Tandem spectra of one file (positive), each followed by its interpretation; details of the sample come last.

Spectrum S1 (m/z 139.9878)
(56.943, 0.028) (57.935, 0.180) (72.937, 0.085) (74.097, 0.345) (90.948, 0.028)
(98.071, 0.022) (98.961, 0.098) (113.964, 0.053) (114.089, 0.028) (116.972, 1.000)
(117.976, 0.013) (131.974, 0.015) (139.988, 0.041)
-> Likely inorganic or metal-containing ion. Confidence 0.80. Elutes at 8.7 min.

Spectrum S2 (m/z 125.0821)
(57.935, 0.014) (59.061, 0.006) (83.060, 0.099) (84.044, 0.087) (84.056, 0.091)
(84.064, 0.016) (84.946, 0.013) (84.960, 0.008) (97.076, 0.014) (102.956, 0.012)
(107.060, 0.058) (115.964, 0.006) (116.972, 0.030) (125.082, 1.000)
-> Ion formula probably C5H9N4+. Elutes at 8.6 min.

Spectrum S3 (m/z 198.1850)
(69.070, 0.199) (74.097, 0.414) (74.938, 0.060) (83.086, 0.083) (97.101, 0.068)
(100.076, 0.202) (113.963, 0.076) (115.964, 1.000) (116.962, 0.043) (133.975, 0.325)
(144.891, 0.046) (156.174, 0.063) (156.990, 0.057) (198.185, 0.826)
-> C12H24NO+; most likely C12H23NO as [M+H]+. No structure assigned. Elutes at 8.7 min.

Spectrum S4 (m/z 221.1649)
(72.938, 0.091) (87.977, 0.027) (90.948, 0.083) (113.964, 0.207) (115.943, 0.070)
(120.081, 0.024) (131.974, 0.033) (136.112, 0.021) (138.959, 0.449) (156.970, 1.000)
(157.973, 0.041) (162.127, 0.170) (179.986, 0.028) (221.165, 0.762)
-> Likely inorganic or metal-containing ion. Confidence 0.80. Elutes at 8.7 min.

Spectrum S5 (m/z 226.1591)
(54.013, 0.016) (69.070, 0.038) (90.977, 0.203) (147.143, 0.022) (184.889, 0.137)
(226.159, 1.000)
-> Ion formula probably C16H20N+. A better scan would help confirm this. Elutes at 8.6 min.

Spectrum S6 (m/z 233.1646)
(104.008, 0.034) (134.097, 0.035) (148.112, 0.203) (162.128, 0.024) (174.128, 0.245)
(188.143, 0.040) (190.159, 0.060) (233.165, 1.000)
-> C14H21N2O+; most likely C14H20N2O as [M+H]+. No structure assigned. Confidence 0.79. Elutes at 8.6 min.
Peaks:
  m/z 134.097 C9H12N+ loss of C5H9NO
  m/z 148.112 C10H14N+ loss of C4H7NO
  m/z 162.128 C11H16N+ loss of C3H5NO
  m/z 174.128 C12H16N+ loss of C2H5NO
  m/z 188.143 C13H18N+ loss of CH3NO
  m/z 190.159 C13H20N+ loss of HNCO
  m/z 233.165 precursor

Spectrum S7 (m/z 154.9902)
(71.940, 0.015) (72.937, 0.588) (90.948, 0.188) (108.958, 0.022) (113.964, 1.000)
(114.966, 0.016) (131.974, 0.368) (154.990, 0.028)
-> Likely inorganic or metal-containing ion. Confidence 0.80. Elutes at 8.7 min.

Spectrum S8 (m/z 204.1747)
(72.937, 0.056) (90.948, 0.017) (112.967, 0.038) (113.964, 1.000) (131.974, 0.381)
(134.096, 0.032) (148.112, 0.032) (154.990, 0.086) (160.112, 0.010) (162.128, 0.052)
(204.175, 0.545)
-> Ion formula probably C14H22N+. The call may need more than this one scan. Some main peaks are unassigned, so the spectrum may be mixed. Elutes at 8.7 min.

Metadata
Source: Rattus
MS platform: Q Exactive
Preparation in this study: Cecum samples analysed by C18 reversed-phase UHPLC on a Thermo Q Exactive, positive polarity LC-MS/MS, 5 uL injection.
Study design: Rat cecum samples from a genome-wide mapping study of host gene and gut microbiome interaction, with effects on behavior, microbiome and metabolome. Samples were run in plates with wash, blank and standard-mix injections between them.
Method: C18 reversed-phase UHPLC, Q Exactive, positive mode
Material: cecum
Project: SEED - Rat Cecum
